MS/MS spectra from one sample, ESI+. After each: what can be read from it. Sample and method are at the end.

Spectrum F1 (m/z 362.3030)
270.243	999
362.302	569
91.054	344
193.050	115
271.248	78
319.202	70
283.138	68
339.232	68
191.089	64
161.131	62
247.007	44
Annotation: By mass alone: 91.054 C7H7+. Candidate ion formulas, none certain: C23H40NO2+, score 0.40. Observed at 304 s.

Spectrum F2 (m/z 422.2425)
130.065	999	C9H8N+
168.102	310	C9H14NO2+
180.102	281	C10H14NO2+
295.145	138	C18H19N2O2+ (C7H13NO lost)
131.068	89
293.185	51	C16H25N2O3+ (C9H7N lost)
108.081	50	C7H10N+
286.026	48
181.105	38
169.105	36
296.148	34
150.092	26
275.177	23
Annotation: Likely formula C25H31N3O3 ([M+H]+, ion C25H32N3O3+). Observed at 304 s.

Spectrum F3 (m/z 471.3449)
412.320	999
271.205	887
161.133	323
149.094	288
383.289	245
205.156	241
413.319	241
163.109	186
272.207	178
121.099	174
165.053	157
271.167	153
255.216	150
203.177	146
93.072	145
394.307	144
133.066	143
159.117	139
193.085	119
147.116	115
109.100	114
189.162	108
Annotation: The ion is C30H47O4+. Some main peaks are unassigned, so the spectrum may be mixed. Observed at 307 s.

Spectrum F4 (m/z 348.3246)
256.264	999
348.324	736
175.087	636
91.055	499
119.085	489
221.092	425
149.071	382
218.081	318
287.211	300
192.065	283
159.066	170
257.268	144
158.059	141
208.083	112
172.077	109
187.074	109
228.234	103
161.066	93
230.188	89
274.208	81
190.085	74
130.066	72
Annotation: Tentative composition C23H42NO+. Observed at 309 s.

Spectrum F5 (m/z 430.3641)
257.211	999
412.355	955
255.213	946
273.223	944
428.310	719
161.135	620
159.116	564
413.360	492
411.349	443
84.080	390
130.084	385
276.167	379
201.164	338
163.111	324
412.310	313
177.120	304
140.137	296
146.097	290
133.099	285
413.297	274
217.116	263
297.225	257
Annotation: Precursor loses H2O to 412.355. By mass alone: 159.116 C12H15+, 146.097 C10H12N+, 84.080 C5H10N+. Observed at 310 s.

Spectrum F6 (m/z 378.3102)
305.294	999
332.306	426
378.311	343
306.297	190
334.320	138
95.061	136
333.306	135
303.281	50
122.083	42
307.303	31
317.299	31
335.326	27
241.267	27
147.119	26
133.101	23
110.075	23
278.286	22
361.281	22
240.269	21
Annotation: Precursor loses CH2O2 to 332.306. Candidate ion formulas, none certain: C22H40N3O2+, score 0.87. Top candidate: [M+H]+ of C22H39N3O2. Under C22H40N3O2+: main product ions: 334.320 C21H40N3+, 332.306 C21H38N3+, 305.294 C20H37N2+. Observed at 313 s.

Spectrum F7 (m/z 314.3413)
314.342	999	C20H44NO+ (precursor)
186.222	286	C12H28N+ (C8H16O lost)
174.186	78	C10H24NO+ (C10H20 lost)
312.325	78
200.200	71	C12H26NO+ (C8H18 lost)
156.173	56
158.188	45
121.065	34
187.228	33
137.059	32
100.064	31
175.184	30
187.072	29
254.252	28
203.019	28
199.075	28
139.072	27
213.101	27
124.031	27
130.060	27
297.225	27
179.123	26
Annotation: Tentative composition C20H44NO+. This scan alone may not settle the call. Observed at 313 s.

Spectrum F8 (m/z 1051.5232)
433.331	999	C27H45O4+
415.323	708
289.217	388	C19H29O2+
295.100	347
163.059	324	C6H11O5+
434.334	282
145.050	279	C6H9O4+
325.114	240	C12H21O10+
416.327	158
155.069	142
133.050	134	C5H9O4+
271.205	117	C19H27O+
241.068	115
127.038	112	C6H7O3+
595.385	109	C33H55O9+
583.254	94
272.204	87
125.095	76
115.040	74
290.220	66
259.083	66
283.249	65
Annotation: Tentatively Gitonin, CC1CCC2(OC1)OC1CC3C4CCC5CC(OC6OC(CO)C(OC7OC(CO)C(O)C(OC8OCC(O)C(O)C8O)C7OC7OC(CO)C(O)C(O)C7O)C(O)C6O)C(O)CC5(C)C4CCC3(C)C1C2C or a related isomer (C50H82O23, [M+H]+). Class: Steroids and steroid derivatives. Observed at 317 s.
Possible structures for C50H82O23 [M+H]+ (probability): Gitonin, CC1CCC2(OC1)OC1CC3C4CCC5CC(OC6OC(CO)C(OC7OC(CO)C(O)C(OC8OCC(O)C(O)C8O)C7OC7OC(CO)C(O)C(O)C7O)C(O)C6O)C(O)CC5(C)C4CCC3(C)C1C2C (0.12); none of these (0.88)

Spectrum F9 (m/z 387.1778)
105.070	999	C8H9+
121.065	192	C8H9O+
106.073	133
103.054	74	C8H7+
93.071	66
119.051	47
Annotation: Tentatively Cc1ccc(C2OC3COC(c4ccc(C)cc4)OC3C(C(O)CO)O2)cc1 or a related isomer (C22H26O6, [M+H]+). Observed at 320 s.
Possible structures for C22H26O6 [M+H]+ (probability): Cc1ccc(C2OC3COC(c4ccc(C)cc4)OC3C(C(O)CO)O2)cc1 (0.33); Cc1ccc(C2OCC(C3OC(c4ccc(C)cc4)OC3C(O)CO)O2)cc1 (0.05); Cc1ccc(C2OCC(C(O)C(O)C3COC(c4ccc(C)cc4)O3)O2)cc1 (0.04); none of these (0.58)

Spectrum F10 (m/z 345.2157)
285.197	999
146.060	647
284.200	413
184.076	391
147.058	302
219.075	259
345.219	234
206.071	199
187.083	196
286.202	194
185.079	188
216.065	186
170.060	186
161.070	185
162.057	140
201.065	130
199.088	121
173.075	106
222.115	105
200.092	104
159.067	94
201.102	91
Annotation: Precursor loses C2H4O2 to 285.197. Candidate ion formulas, none certain: C20H29N2O3+, score 0.28. Observed at 320 s.

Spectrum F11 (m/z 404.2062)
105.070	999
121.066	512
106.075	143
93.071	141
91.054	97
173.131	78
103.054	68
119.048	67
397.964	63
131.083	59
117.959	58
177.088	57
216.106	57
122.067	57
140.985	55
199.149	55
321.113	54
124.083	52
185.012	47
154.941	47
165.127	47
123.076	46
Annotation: By mass alone: 105.070 C8H9+, 103.054 C8H7+, 91.054 C7H7+. Observed at 321 s.

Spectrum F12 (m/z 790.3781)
409.163	999	C24H25O6+
105.069	624	C8H9+
387.177	613
121.064	438	C8H9O+
267.126	229	C17H17NO2+•
410.164	207
147.064	144	C6H11O4+
388.175	130	C21H26NO6+
129.051	114
263.095	111
106.076	90
407.243	83	C23H35O6+
126.076	77
268.125	70
297.133	64	C15H21O6+
386.181	51	C18H28NO8+
184.072	50
526.740	50
135.117	50	C10H15+
745.312	49
425.101	48	C26H17O6+
85.032	47
Annotation: Likely formula C22H26O6 ([2M+NH4]+, ion C44H56NO12+). Another ion of the same compound would help confirm this. Observed at 321 s.

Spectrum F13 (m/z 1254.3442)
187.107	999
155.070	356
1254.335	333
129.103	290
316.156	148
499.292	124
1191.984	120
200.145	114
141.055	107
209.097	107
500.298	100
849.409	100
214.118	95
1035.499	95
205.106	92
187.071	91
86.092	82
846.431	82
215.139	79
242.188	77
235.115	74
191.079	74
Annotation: By mass alone: 141.055 C7H9O3+, 129.103 C6H13N2O+. Observed at 321 s.

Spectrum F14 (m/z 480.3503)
206.103	999	C8H16NO5+
149.096	371	C10H13O+
151.077	319
462.349	255
189.128	186	C13H17O+
342.299	184	C20H40NO3+ (C4H10O5 lost)
282.274	165
203.143	159	C14H19O+
109.101	157	C8H13+
444.331	149	C24H46NO6+ (2 H2O lost)
188.089	142
135.115	128
426.320	122	C24H44NO5+ (3 H2O lost)
294.276	114
265.254	103
114.057	100
325.290	100
204.083	98
93.071	97
357.254	96
215.145	94
271.144	94
Annotation: Tentative composition C24H50NO8+. Observed at 323 s.
Possible structures for C24H49NO8 [M+H]+ (probability): CCCCCCCCCCCCCCC(O)C(O)C(N)C(O)C1OC(CO)C(O)C(O)C1O (0.15); none of these (0.85)

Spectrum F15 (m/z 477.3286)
141.066	999	C6H9N2O2+
477.332	383	C27H45N2O5+ (precursor)
417.311	206	C25H41N2O3+ (C2H4O2 lost)
418.314	86
149.098	73
175.118	70
206.102	67	C8H16NO5+
444.333	66
142.068	60
475.338	59
306.276	55
161.130	43
119.084	43	C9H11+
95.063	42
462.337	41
165.096	41
109.103	40
354.240	36
107.086	34
231.134	32
122.057	30
133.097	29
Annotation: Tentative composition C27H45N2O5+. This scan alone may not settle the call. Observed at 325 s.

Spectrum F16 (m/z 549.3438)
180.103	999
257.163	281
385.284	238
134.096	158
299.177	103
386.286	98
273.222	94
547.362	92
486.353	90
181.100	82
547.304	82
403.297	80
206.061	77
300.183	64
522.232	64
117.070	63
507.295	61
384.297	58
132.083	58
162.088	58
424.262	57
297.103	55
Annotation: By mass alone: 134.096 C9H12N+, 117.070 C9H9+. Observed at 327 s.

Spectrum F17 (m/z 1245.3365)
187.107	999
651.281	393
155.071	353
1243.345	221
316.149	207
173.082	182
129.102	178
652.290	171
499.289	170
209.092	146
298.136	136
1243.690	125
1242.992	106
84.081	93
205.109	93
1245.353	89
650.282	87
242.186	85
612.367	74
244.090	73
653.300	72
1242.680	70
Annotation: By mass alone: 155.071 C8H11O3+, 129.102 C6H13N2O+, 84.081 C5H10N+. Observed at 331 s.

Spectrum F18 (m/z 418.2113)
130.066	999	C9H8N+
301.155	788	C17H21N2O3+ (C8H7N lost)
229.131	692
289.155	675	C16H21N2O3+ (C9H7N lost)
213.168	229
285.122	193	C16H17N2O3+ (C9H11N lost)
135.116	189	C10H15+
131.070	185
230.136	178
290.159	156
215.179	153	C16H23+
185.128	149	C9H17N2O2+
147.116	141
381.314	137
273.151	135	C20H19N+•
95.084	130
201.165	130
133.100	126
149.130	126
241.195	124
253.196	121
161.128	116	C7H17N2O2+
Annotation: Likely formula C25H27N3O3 ([M+H]+, ion C25H28N3O3+). Observed at 334 s.

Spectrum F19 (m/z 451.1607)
288.041	999	C15H11ClNO3+ (C7H17NO3 lost)
334.082	677	C17H17ClNO4+ (C5H11NO2 lost)
208.060	563	C10H10NO4+
260.045	554	C11H13ClO5+•
176.033	515	C9H6NO3+
86.060	373	C4H8NO+
419.137	348	C21H24ClN2O5+ (CH4O lost)
270.033	328
290.041	240	C11H13ClNO6+ (C11H15N lost)
289.041	228	C19H10ClO+ (C3H18N2O5 lost)
336.092	215	C21H17ClO2+•
316.074	214	C17H15ClNO3+ (C5H13NO3 lost)
413.262	205
244.049	175	C11H13ClO4+•
339.270	166
232.056	160
335.086	150
449.248	150
289.214	143
262.041	141
272.028	137
246.030	135
Annotation: Tentatively N-acetylamlodipine, CCOC(=O)C1=C(COCCNC(C)=O)NC(C)=C(C(=O)OC)C1c1ccccc1Cl or a related isomer (C22H27ClN2O6, [M+H]+). Observed at 336 s.
Possible structures for C22H27ClN2O6 [M+H]+ (probability): N-acetylamlodipine, CCOC(=O)C1=C(COCCNC(C)=O)NC(C)=C(C(=O)OC)C1c1ccccc1Cl (0.43); none of these (0.57)

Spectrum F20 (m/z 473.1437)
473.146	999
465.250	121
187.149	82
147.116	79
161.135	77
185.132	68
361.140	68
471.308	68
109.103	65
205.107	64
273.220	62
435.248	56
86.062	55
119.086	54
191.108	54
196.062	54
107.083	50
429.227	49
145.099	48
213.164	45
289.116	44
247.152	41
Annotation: The ion is C22H27ClN2NaO6+. Another ion of the same compound would help confirm this. Observed at 337 s.

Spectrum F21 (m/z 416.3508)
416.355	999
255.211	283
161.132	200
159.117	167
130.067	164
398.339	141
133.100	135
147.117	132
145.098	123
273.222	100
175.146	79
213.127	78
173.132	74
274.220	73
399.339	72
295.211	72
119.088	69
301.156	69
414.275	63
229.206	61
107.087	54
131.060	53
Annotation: Candidate ion formulas, none certain: C27H46NO2+, score 0.93. Top candidate: [M+H]+ of C27H45NO2. Under C27H46NO2+: assigned ions: 398.339 C27H44NO+, 273.222 C19H29O+, 255.211 C19H27+, 213.127 C15H17O+, 173.132 C13H17+, 161.132 C12H17+, 159.117 C12H15+, 147.117 C11H15+, 133.100 C10H13+. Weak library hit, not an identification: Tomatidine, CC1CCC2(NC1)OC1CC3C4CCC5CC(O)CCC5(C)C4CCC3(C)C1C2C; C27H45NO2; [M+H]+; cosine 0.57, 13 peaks. Observed at 339 s.

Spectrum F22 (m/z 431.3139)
271.205	999	C19H27O+ (C8H16O3 lost)
273.221	307	C19H29O+ (C8H14O3 lost)
289.216	307	C19H29O2+ (C8H14O2 lost)
253.195	302	C19H25+ (C8H18O4 lost)
255.208	295
159.116	279	C12H15+
272.209	239
161.133	224	C12H17+
412.320	196
107.085	181	C8H11+
173.133	166	C13H17+
147.114	159
175.114	148
299.235	145	C21H31O+ (C6H12O3 lost)
395.294	133	C27H39O2+ (2 H2O lost)
225.129	126
413.317	119
254.200	107
281.228	97
161.097	90
145.102	89
256.214	80
Annotation: Likely formula C27H42O4 ([M+H]+, ion C27H43O4+). Observed at 343 s.

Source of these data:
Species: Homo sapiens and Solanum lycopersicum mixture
Acquired on: maXis
Preparation in this study: Extraction in 70/30 MeOH/water, Oasis HLB SPE, resuspension with amitriptyline internal standard. UHPLC on Kinetex C18 or C18 polar columns, Maxis II qTOF, positive mode, triplicate injections.
Extract: 70/30 methanol/water, SPE Oasis HLB
Material: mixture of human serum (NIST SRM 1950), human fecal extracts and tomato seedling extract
Serum percent: 0
Study: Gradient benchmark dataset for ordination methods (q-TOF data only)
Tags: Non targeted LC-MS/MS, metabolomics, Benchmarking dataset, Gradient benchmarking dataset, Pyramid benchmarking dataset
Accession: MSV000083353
